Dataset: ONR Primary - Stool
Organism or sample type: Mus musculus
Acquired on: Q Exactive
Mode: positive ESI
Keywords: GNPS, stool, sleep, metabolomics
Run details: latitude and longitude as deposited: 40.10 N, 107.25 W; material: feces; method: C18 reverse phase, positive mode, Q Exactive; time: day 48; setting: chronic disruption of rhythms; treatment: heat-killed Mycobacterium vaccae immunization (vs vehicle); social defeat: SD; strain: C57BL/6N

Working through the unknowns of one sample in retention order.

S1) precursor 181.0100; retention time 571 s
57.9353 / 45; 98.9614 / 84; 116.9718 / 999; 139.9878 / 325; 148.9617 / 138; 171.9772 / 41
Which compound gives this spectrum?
Reads as inorganic or metal-containing ion.

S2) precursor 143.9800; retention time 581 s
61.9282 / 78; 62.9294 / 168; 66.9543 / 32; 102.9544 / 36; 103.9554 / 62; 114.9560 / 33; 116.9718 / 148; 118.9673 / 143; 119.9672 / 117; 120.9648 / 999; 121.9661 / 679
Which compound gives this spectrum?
Reads as inorganic or metal-containing ion.

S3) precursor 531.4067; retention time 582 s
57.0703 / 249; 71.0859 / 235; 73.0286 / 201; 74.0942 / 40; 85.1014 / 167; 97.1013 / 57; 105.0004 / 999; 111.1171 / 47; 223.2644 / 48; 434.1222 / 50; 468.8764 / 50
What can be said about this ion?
Likely CCCCCCCCCCCCOC(=O)CCSCCC(=O)OCCCCCCC(O)CCCCC or a close isomer (C30H58O5S, [M+H]+). Class: Carboxylic acids and derivatives.
Ranked candidates for C30H58O5S [M+H]+: Didodecyl 3,3'-sulphinylbispropionate, CCCCCCCCCCCCOC(=O)CC[S+]([O-])CCC(=O)OCCCCCCCCCCCC (0.30); CCCCCCCCCCCCOC(=O)CCSCCC(=O)OCCCCCCC(O)CCCCC (0.05); CCCCCCCCCCCCOC(=O)CCSCC(O)C(=O)OCCCCCCCCCCCC (0.04); CC(C)CCCCCCCCCOC(=O)CC[S+]([O-])CCC(=O)OCCCCCCCCCC(C)C (in silico) (0.03); CCCCCCCCCCCCOC(=O)CCSCCC(=O)OCCCCCCCCCCCCO (in silico) (0.03); not listed (0.55)
Peak formulas, by exact mass: 111.1171 C8H15+; 105.0004 C3H5O2S+; 97.1013 C7H13+; 85.1014 C6H13+; 73.0286 C3H5O2+; 71.0859 C5H11+; 57.0703 C4H9+

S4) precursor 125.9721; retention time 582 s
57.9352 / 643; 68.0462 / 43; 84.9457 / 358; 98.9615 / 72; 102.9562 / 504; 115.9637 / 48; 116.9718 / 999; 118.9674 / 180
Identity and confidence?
Reads as inorganic or metal-containing ion.

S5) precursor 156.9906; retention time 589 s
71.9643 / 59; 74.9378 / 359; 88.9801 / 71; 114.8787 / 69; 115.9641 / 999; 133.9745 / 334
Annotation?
Reads as inorganic or metal-containing ion.

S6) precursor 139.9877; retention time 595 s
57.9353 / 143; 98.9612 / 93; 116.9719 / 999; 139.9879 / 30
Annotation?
Reads as inorganic or metal-containing ion.

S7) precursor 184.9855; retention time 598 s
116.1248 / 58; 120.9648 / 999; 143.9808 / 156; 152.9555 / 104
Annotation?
Reads as inorganic or metal-containing ion.

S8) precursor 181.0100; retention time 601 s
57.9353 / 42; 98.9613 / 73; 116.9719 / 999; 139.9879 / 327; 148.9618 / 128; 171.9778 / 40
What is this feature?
Reads as inorganic or metal-containing ion.

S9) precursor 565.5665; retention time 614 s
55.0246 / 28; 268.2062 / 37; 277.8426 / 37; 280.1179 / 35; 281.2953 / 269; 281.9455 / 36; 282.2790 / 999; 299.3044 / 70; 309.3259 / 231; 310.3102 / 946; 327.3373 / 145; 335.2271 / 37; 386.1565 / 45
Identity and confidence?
Likely N-[2-(hexadecanoylamino)ethyl]octadecanamide, CCCCCCCCCCCCCCCCCC(=O)NCCNC(=O)CCCCCCCCCCCCCCC or a close isomer (C36H72N2O2, [M+H]+). Class: Fatty Acyls.
Ranked candidates for C36H72N2O2 [M+H]+: N-[2-(hexadecanoylamino)ethyl]octadecanamide, CCCCCCCCCCCCCCCCCC(=O)NCCNC(=O)CCCCCCCCCCCCCCC (0.73); not listed (0.27)
Peak formulas, by exact mass: 327.3373 C20H43N2O+; 310.3102 C20H40NO+; 309.3259 C20H41N2+; 282.2790 C18H36NO+; 281.2953 C18H37N2+

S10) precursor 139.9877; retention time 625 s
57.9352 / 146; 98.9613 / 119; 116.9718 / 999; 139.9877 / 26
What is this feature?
Reads as inorganic or metal-containing ion.

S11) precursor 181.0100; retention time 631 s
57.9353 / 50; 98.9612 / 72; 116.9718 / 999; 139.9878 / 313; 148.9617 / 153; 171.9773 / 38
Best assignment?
Reads as inorganic or metal-containing ion.

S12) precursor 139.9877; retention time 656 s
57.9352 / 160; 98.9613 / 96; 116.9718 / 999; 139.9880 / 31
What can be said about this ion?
Reads as inorganic or metal-containing ion.

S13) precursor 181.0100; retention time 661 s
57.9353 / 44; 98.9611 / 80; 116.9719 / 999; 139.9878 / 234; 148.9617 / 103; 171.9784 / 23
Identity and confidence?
Reads as inorganic or metal-containing ion.

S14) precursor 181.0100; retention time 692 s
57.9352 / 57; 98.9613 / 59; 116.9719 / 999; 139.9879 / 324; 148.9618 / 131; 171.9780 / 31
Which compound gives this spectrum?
Reads as inorganic or metal-containing ion.

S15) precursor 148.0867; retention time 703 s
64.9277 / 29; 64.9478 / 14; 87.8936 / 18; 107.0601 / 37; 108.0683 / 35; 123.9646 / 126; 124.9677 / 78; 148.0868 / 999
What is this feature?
Best ion formula, uncertain: C8H10N3+. May be an in-source fragment.

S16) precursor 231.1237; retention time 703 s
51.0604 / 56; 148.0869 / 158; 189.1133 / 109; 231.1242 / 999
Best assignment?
Ion C12H15N4O+, likely [M+H]+ of C12H14N4O; structure open.
Ranked candidates for C12H14N4O [M+H]+: 4-(2-amino-4-methylbenzimidazol-1-yl)pyrrolidin-2-one, Cc1cccc2c1nc(N)n2C1CNC(=O)C1 (0.10); N-[2-(4-aminophenyl)-5-methylpyrazol-3-yl]acetamide, CC(=O)Nc1cc(C)nn1-c1ccc(N)cc1 (0.03); not listed (0.87)
Peak formulas, by exact mass: 231.1242 C12H15N4O+ precursor; 189.1133 C10H13N4+; 148.0869 C8H10N3+

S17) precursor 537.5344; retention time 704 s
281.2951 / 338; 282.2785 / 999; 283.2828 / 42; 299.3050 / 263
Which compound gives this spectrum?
Tentatively N-[2-(hexadecanoylamino)ethyl]hexadecanamide, CCCCCCCCCCCCCCCC(=O)NCCNC(=O)CCCCCCCCCCCCCCC or a related isomer (C34H68N2O2, [M+H]+). Class: Fatty Acyls.
Ranked candidates for C34H68N2O2 [M+H]+: N-[2-(hexadecanoylamino)ethyl]hexadecanamide, CCCCCCCCCCCCCCCC(=O)NCCNC(=O)CCCCCCCCCCCCCCC (0.68); not listed (0.32)
Peak formulas, by exact mass: 299.3050 C18H39N2O+; 282.2785 C18H36NO+; 281.2951 C18H37N2+

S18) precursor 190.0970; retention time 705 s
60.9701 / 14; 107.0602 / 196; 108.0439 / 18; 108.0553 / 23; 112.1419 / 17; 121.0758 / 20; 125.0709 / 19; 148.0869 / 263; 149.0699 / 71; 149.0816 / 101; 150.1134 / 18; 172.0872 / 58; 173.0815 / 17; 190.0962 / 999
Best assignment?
Ion C10H12N3O+, likely [M+H]+ of C10H11N3O; structure open.
Ranked candidates for C10H11N3O [M+H]+: Cc1cc(C)n2c(=O)cc(C)nc2n1 (in silico) (0.10); not listed (0.90)
Peak formulas, by exact mass: 190.0962 C10H12N3O+ precursor; 172.0872 C10H10N3+; 148.0869 C8H10N3+; 125.0709 C6H9N2O+; 121.0758 C7H9N2+; 108.0553 C5H6N3+; 108.0439 C6H6NO+; 107.0602 C6H7N2+

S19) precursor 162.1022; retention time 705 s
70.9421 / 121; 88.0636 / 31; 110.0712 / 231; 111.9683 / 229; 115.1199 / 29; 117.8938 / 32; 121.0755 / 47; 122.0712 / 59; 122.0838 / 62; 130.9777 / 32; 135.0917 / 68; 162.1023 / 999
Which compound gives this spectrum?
Composition C9H12N3+; not identified further. A better scan would help confirm this.

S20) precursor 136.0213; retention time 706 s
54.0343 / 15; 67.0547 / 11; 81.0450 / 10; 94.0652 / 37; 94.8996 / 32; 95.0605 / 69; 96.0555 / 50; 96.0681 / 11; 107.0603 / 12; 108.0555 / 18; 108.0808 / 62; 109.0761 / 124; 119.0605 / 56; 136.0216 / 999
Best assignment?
Best ion formula, uncertain: C7H6NS+. A better scan would help confirm this.

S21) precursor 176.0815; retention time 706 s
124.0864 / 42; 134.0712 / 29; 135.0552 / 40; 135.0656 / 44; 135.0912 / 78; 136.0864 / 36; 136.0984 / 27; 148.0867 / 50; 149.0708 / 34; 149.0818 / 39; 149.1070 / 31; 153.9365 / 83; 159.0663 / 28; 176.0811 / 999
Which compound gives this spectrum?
Best ion formula, uncertain: C9H10N3O+.

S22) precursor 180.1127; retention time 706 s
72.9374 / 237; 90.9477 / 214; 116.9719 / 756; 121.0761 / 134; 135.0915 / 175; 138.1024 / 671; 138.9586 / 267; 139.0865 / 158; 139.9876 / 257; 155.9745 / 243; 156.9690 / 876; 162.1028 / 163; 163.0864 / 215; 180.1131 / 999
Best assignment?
Best ion formula, uncertain: C9H14N3O+. A better scan would help confirm this.

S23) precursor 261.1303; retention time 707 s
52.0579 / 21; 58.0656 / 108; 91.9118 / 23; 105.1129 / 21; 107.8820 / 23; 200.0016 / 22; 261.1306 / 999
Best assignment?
By mass alone: 105.1129 C3H13N4+, 58.0656 C3H8N+. No formula scored well. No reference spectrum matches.

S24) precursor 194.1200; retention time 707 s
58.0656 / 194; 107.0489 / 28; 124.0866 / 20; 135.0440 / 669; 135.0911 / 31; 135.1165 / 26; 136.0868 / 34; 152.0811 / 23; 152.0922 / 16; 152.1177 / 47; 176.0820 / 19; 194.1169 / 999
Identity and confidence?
Ion C11H16NO2+, likely [M+H]+ of C11H15NO2; structure open.
Peak formulas, by exact mass: 194.1169 C11H16NO2+ precursor; 135.0440 C8H7O2+; 107.0489 C7H7O+; 58.0656 C3H8N+

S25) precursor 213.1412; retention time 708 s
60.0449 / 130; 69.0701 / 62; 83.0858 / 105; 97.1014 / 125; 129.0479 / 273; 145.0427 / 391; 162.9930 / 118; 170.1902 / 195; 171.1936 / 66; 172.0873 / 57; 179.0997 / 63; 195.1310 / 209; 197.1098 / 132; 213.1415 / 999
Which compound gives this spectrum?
Precursor loses H2O to 195.1310. By mass alone: 97.1014 C7H13+, 83.0858 C6H11+, 69.0701 C5H9+. No formula scored well. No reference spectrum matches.

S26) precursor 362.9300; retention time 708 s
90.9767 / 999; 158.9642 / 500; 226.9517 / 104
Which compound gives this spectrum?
Probably not a sample metabolite as such: salt cluster ion, C2H9O10SNa6+.

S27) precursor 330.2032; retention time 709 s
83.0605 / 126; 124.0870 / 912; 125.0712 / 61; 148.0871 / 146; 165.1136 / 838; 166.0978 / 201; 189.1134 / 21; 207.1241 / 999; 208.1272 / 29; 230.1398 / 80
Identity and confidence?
By mass alone: 165.1136 C8H13N4+, 125.0712 C6H9N2O+, 124.0870 C6H10N3+, 83.0605 C4H7N2+. Candidate ion formulas, none certain: C16H24N7O+ (97% of fragment height). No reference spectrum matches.

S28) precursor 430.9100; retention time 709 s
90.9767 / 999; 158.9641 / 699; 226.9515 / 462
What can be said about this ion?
Reads as inorganic or metal-containing ion.

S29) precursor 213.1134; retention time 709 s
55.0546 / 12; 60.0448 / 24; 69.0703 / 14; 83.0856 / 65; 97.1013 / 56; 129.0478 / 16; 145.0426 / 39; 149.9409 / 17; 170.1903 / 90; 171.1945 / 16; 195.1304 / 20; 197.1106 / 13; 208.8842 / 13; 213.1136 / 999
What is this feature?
Composition C12H13N4+; not identified further. Another ion of the same compound would help confirm this.
